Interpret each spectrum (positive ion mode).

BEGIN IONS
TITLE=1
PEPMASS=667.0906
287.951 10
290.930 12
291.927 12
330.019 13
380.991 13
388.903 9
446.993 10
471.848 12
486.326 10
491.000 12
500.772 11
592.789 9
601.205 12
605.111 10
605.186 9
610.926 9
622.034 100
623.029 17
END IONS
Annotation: Neutral losses: C2H7N to 622.034. Eluted at 2.7 min.

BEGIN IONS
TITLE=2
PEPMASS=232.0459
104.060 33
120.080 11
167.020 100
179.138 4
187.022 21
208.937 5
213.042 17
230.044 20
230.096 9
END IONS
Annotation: Likely formula C9H10FNO3S ([M+H]+, ion C9H11FNO3S+). Likely class: Benzene and substituted derivatives. A better scan would help confirm this. Eluted at 3.4 min.
Structure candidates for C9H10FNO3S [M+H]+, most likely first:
  4-(2-formamidoethyl)benzenesulfonyl fluoride, O=CNCCc1ccc(S(=O)(=O)F)cc1 0.36
  other 0.64
Assigned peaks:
  120.080 C8H10N+
  167.020 C8H6FNS+•
  187.022 C8H8FO2S+ (CH3NO lost)

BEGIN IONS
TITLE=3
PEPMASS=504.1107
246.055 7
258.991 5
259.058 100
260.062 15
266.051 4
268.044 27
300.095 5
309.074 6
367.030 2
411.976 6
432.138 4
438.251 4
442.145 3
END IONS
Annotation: Candidate ion formulas, none certain: C18H22N3O14+ (80% of fragment height). Eluted at 3.5 min.

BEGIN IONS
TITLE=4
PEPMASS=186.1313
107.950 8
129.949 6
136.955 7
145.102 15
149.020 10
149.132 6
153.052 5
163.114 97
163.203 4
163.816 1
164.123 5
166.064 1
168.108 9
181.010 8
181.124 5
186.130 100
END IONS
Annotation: Unassigned. Eluted at 4.0 min.

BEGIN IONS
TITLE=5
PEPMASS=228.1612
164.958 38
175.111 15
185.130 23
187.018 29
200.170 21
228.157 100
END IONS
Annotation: Tentative composition C12H22NO3+. A better scan would help confirm this. Eluted at 4.1 min.

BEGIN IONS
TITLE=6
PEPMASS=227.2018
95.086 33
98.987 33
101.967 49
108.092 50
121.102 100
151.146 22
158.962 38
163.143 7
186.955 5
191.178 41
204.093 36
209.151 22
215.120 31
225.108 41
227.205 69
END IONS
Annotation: Fragments with one fitting formula: 95.086 C7H11+. Eluted at 5.1 min.

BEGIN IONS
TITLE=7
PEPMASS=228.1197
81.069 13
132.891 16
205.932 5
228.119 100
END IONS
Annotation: Tentative composition C9H19NNaO4+. Another ion of the same compound would help confirm this. Eluted at 5.3 min.

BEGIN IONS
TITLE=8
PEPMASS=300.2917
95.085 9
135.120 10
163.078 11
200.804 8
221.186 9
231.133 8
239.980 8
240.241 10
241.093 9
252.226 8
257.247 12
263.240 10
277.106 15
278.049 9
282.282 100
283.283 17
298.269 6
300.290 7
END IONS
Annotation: Tentative composition C18H38NO2+. Eluted at 5.4 min.

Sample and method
Source: Homo sapiens
Mass spectrometer: maXis
Study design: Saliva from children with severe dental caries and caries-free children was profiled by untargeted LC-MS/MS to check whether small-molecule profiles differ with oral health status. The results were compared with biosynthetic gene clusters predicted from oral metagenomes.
Sample metadata: dentition stage: Mixed; clinical group: healthy, caries free; method: C18 reverse phase, ESI positive, maXis; material: saliva; extract: methanol-water (4:1)
Dataset: Children Saliva
